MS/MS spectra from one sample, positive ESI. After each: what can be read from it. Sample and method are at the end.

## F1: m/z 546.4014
strong (>30%): 71.0863 [C5H11+] 89.0603 133.0860 165.0912 [C10H13O2+] 291.2319 [C19H31O2+] 529.3737 [C29H53O8+]
medium (5-30%): 57.0707 [C4H9+] 85.1018 [C6H13+] 87.0446 [C4H7O2+] 121.0652 [C8H9O+] 177.1125 209.1172 [C12H17O3+] 247.2060 [C17H27O+] 315.1803 [C16H27O6+] 335.2581 335.3045 403.2343 [C20H35O8+] 546.3976 [precursor]
Result: Tentatively CCCCCCCCCc1ccc(OCCOCCOCCOCCOCCOCCOCCO)cc1 or a related isomer (C29H52O8, [M+NH4]+). RT = 7.2 min.
Chance of each structure for C29H52O8 [M+NH4]+: 22% CCCCCCCCCc1ccc(OCCOCCOCCOCCOCCOCCOCCO)cc1; 18% CCCCCCC(C)(C)c1ccc(OCCOCCOCCOCCOCCOCCOCCO)cc1; 60% something else

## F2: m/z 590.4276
strong (>30%): 71.0862 [C5H11+] 89.0603 133.0862 291.2317 [C19H31O2+]
medium (5-30%): 57.0707 [C4H9+] 85.1019 [C6H13+] 87.0446 [C4H7O2+] 121.0653 [C8H9O+] 165.0915 [C10H13O2+] 177.1121 191.1059 209.1172 [C12H17O3+] 247.2056 [C17H27O+] 271.7560 335.2898 335.3258 346.3360 573.3982 [C31H57O9+]
Result: Tentatively CCCCCCCCCc1ccc(OCCOCCOCCOCCOCCOCCOCCOCCO)cc1 or a related isomer (C31H56O9, [M+NH4]+). Class: Phenol ethers. RT = 6.9 min.
Chance of each structure for C31H56O9 [M+NH4]+: 42% CCCCCCCCCc1ccc(OCCOCCOCCOCCOCCOCCOCCOCCO)cc1; 7% CCCCCCC(C)(C)c1ccc(OCCOCCOCCOCCOCCOCCOCCOCCO)cc1; 3% CCC(C)CCC(CC)c1ccc(OCCOCCOCCOCCOCCOCCOCCOCCO)cc1; 48% something else

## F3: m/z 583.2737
strong (>30%): 583.2729 [precursor]
medium (5-30%): 333.0791 [C11H18NaO10+] 335.0944 [C11H20NaO10+] 335.1595
weak (<5%): 51.0785 109.0442 119.8387 209.1314 335.2001 335.2936 431.3464
Result: Best ion formula, uncertain: C27H44NaO12+. RT = 6.0 min.
Chance of each structure for C27H44O12 [M+Na]+: 20% Cc1ccc(C(C)C(C)CC(OC2OC(CO)C(O)C(O)C2OC2OCC(O)C(O)C2O)C(C)(C)O)cc1O; 80% something else

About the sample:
Source: Quercus rubra
MS platform: Orbitrap Fusion
Study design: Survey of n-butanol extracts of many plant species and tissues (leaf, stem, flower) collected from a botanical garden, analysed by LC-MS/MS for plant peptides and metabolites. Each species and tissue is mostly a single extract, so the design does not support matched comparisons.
Material: stem
Setting: botanical garden, adult live plants
Dataset: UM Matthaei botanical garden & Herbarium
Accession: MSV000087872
